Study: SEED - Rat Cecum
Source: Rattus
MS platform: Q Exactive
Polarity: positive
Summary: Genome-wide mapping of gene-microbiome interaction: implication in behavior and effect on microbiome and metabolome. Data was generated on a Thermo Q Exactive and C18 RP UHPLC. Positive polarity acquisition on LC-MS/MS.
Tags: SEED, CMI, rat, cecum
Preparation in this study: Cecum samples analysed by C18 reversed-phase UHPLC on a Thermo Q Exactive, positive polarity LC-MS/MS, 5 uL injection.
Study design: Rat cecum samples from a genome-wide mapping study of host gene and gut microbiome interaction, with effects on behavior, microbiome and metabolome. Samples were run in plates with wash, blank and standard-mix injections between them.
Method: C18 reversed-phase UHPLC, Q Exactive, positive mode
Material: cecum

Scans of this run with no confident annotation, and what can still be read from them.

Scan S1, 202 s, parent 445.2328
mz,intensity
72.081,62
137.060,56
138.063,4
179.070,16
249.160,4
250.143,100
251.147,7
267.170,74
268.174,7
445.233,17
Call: [M+H]+ of C24H32N2O6; best candidate, uncertain: JBIR-94, COc1cc(CCC(=O)NCCCCNC(=O)CCc2ccc(O)c(OC)c2)ccc1O. Class: Phenols.
Ranked candidates for C24H32N2O6 [M+H]+: JBIR-94, COc1cc(CCC(=O)NCCCCNC(=O)CCc2ccc(O)c(OC)c2)ccc1O (70%); none of these (30%)
Peak assignments: 72.081 C4H10N+; 137.060 C8H9O2+; 179.070 C10H11O3+; 249.160 C14H21N2O2+ loss of C10H12O4; 250.143 C14H20NO3+ loss of C10H13NO3; 267.170 C14H23N2O3+ loss of C10H10O3; 445.233 C24H33N2O6+ (precursor)

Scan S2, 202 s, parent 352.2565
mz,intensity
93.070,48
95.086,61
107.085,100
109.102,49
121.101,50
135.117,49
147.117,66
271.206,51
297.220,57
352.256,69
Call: Low-mass fragments fit 147.117 C11H15+, 135.117 C10H15+, 121.101 C9H13+, 109.102 C8H13+, 107.085 C8H11+, 95.086 C7H11+, 93.070 C7H9+.

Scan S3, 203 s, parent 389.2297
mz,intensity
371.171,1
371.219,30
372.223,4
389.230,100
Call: C21H34NaO5+; most likely C21H34O5 as [M+Na]+. No structure assigned.
Ranked candidates for C21H34O5 [M+Na]+: Arbaprostil, CCCCCC(C)(O)C=CC1C(O)CC(=O)C1CC=CCCCC(=O)O (48%); 15(R)-15-methyl Prostaglandin D2, CCCCCC(C)(O)C=CC1C(=O)CC(O)C1CC=CCCCC(=O)O (9%); CCCCC(C)C(O)C=CC1C(O)CC(=O)C1CC=CCCCC(=O)O (6%); none of these (37%)
Peak assignments: 371.219 C21H32NaO4+ loss of H2O; 389.230 C21H34NaO5+ (precursor)

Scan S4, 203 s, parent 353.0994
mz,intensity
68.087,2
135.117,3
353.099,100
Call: Tentative composition C18H18NaO6+. A better scan would help confirm this.
Ranked candidates for C18H18O6 [M+Na]+: COc1cc(OC)c2c(c1)OC(c1ccc(O)c(OC)c1)CC2=O (5%); Veratril, COc1ccc(C(=O)C(=O)c2ccc(OC)c(OC)c2)cc1OC (5%); Peniphenone C, CC(=O)c1cc(C)c(O)c(CC2=C(C)C(=O)C(=O)C(C)=C2O)c1O (3%); COc1cc(O)c2c(c1)OC(c1ccc(OC)c(OC)c1)CC2=O (3%); none of these (84%)
Peak assignments: 135.117 C10H15+; 353.099 C18H18NaO6+ (precursor)

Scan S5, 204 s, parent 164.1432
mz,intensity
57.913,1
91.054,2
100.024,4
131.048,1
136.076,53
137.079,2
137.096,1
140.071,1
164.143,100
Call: The ion is C11H18N+.

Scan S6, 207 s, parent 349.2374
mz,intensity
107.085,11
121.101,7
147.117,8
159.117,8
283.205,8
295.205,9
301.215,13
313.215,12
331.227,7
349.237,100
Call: [M+H]+ of C21H32O4; best candidate, uncertain: Alfadolone, CC12CC(=O)C3C(CCC4CC(O)CCC43C)C1CCC2C(=O)CO. Class: Steroids and steroid derivatives.
Ranked candidates for C21H32O4 [M+H]+: Alfadolone, CC12CC(=O)C3C(CCC4CC(O)CCC43C)C1CCC2C(=O)CO (61%); CC(=O)C1(O)CCC2C3CCC4CC(O)CCC4(C)C3C(=O)CC21C (7%); CC12CCCCC1CCC1C2C2CC3(C(O)O2)C(C(=O)CO)CCC13 (5%); CC12CCC(O)CC1CCC1C2C(=O)CC2(C)C1CCC(=O)C2(C)O (4%); none of these (23%)
Peak assignments: 107.085 C8H11+; 121.101 C9H13+; 147.117 C11H15+; 159.117 C12H15+ loss of C9H18O4; 283.205 C20H27O+ loss of CH6O3; 295.205 C21H27O+ loss of 3 H2O; 301.215 C20H29O2+ loss of CH4O2; 313.215 C21H29O2+ loss of 2 H2O; 331.227 C21H31O3+ loss of H2O; 349.237 C21H33O4+ (precursor)

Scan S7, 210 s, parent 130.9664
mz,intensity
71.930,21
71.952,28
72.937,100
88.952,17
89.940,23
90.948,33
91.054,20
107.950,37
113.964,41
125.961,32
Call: Likely inorganic or metal-containing ion.

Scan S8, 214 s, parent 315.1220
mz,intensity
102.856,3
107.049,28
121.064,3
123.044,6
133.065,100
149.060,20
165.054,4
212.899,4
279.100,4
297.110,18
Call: [M+H]+ of C18H18O5; a weak lead is 6-Hydroxyenterolactone, O=C1OCC(Cc2cccc(O)c2)C1Cc1cc(O)ccc1O or something close to it. Class: Furanoid lignans.
Ranked candidates for C18H18O5 [M+H]+: 5-Hydroxyenterolactone, O=C1OCC(Cc2cccc(O)c2)C1Cc1cc(O)cc(O)c1 (26%); 4'-Hydroxyenterolactone, O=C1OCC(Cc2ccc(O)c(O)c2)C1Cc1cccc(O)c1 (10%); 4-Hydroxyenterolactone, O=C1OCC(Cc2cccc(O)c2)C1Cc1ccc(O)c(O)c1 (8%); 6'-Hydroxyenterolactone, O=C1OCC(Cc2cc(O)ccc2O)C1Cc1cccc(O)c1 (4%); 6-Hydroxyenterolactone, O=C1OCC(Cc2cccc(O)c2)C1Cc1cc(O)ccc1O (4%); none of these (48%)
Peak assignments: 107.049 C7H7O+; 123.044 C7H7O2+ loss of C11H12O3; 133.065 C9H9O+ loss of C9H10O4; 149.060 C9H9O2+ loss of C9H10O3; 165.054 C9H9O3+ loss of C9H10O2
